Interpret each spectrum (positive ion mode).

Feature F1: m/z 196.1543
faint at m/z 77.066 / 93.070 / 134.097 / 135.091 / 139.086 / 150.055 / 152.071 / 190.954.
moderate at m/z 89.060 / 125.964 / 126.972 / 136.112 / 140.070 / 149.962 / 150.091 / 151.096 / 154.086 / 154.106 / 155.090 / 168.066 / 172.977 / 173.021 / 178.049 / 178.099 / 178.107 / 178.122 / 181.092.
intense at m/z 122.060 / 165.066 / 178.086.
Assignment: Tentative composition C8H22NO4+. This scan alone may not settle the call. Observed at 65 s.

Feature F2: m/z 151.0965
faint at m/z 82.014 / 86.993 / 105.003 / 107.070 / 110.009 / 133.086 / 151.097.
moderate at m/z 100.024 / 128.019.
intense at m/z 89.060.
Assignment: [M+H]+ of C6H14O4, probably Triethylene glycol, OCCOCCOCCO. Observed at 65 s.
Peak formulas, by exact mass: 89.060 = C4H9O2+ (loss of C2H6O2); 151.097 = C6H15O4+ (precursor)
Structure candidates for C6H14O4 [M+H]+, most likely first: 80% Triethylene glycol, OCCOCCOCCO; 20% not listed

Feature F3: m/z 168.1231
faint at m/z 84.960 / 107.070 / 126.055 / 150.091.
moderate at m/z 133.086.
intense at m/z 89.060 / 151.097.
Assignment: [M+NH4]+ of C6H14O4, probably Triethylene glycol, OCCOCCOCCO. Class: Organooxygen compounds. Observed at 66 s.
Peak formulas, by exact mass: 89.060 = C4H9O2+ (loss of C2H9NO2); 107.070 = C4H11O3+ (loss of C2H7NO); 133.086 = C6H13O3+ (loss of H2O + NH3); 151.097 = C6H15O4+ (loss of NH3)
Structure candidates for C6H14O4 [M+NH4]+, most likely first: 80% Triethylene glycol, OCCOCCOCCO; 20% not listed

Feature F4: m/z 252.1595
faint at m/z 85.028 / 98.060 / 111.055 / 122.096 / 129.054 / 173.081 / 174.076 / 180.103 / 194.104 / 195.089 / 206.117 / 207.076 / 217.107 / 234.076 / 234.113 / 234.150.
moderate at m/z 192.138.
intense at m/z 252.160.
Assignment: Likely formula C14H21NO3 ([M+H]+, ion C14H22NO3+). Observed at 69 s.
Peak formulas, by exact mass: 85.028 = C4H5O2+; 98.060 = C5H8NO+; 122.096 = C8H12N+; 129.054 = C6H9O3+; 192.138 = C12H18NO+ (loss of C2H4O2); 206.117 = C12H16NO2+ (loss of C2H6O); 234.150 = C14H20NO2+ (loss of H2O); 252.160 = C14H22NO3+ (precursor)

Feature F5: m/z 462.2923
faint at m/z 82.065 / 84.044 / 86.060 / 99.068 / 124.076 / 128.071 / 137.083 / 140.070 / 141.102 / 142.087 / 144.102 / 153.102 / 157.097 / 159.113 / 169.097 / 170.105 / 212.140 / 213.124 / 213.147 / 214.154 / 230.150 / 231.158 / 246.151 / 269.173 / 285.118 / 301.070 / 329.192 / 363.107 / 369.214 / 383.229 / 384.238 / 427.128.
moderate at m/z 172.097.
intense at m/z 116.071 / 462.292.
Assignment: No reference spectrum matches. Candidate ion formulas, none certain: C20H40N5O7+ (100% of fragment height). By mass alone: 172.097 C8H14NO3+, 159.113 C7H15N2O2+, 157.097 C7H13N2O2+, 144.102 C7H14NO2+, 142.087 C7H12NO2+, 116.071 C5H10NO2+, 86.060 C4H8NO+. Observed at 92 s.

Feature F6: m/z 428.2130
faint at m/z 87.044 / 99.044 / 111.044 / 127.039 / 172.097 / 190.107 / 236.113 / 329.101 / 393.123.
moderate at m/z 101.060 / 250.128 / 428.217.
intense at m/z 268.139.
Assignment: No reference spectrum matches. Candidate ion formulas, none certain: C17H34NO11+ (81% of fragment height). The first would be C17H30O11 as [M+NH4]+. If C17H34NO11+: assigned ions: 268.139 C10H22NO7+, 250.128 C10H20NO6+, 236.113 C9H18NO6+, 101.060 C5H9O2+. Observed at 98 s.

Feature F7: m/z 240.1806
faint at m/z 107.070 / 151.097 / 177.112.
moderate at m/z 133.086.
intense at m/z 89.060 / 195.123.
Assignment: [M+NH4]+ of C10H22O5, probably 3,6,9,12-Tetraoxatetradecan-1-ol, CCOCCOCCOCCOCCO. Observed at 109 s.
Peak formulas, by exact mass: 89.060 = C4H9O2+; 107.070 = C4H11O3+; 151.097 = C6H15O4+ (loss of C4H11NO); 177.112 = C8H17O4+ (loss of C2H9NO); 195.123 = C8H19O5+ (loss of C2H7N)
Structure candidates for C10H22O5 [M+NH4]+, most likely first: 73% 3,6,9,12-Tetraoxatetradecan-1-ol, CCOCCOCCOCCOCCO; 27% not listed

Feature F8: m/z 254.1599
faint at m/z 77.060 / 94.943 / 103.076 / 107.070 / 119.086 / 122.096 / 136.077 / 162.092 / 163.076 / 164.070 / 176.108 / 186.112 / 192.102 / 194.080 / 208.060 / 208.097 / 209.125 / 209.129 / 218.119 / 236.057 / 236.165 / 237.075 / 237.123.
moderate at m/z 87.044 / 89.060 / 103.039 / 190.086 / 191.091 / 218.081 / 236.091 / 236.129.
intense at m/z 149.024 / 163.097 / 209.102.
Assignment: Tentative composition C10H24NO6+. Observed at 115 s.
Peak formulas, by exact mass: 77.060 = C3H9O2+; 87.044 = C4H7O2+; 89.060 = C4H9O2+; 103.039 = C4H7O3+; 103.076 = C5H11O2+; 163.097 = C7H15O4+ (loss of C3H9NO2); 186.112 = C9H16NO3+ (loss of CH8O3); 191.091 = C8H15O5+ (loss of C2H9NO); 209.102 = C8H17O6+ (loss of C2H7N)

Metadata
Source given for the study: environmental samples
Acquired on: Q Exactive
Run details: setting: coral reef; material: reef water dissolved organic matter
Data set: Moorea2021 Diel PearlJam Recharge
Accession: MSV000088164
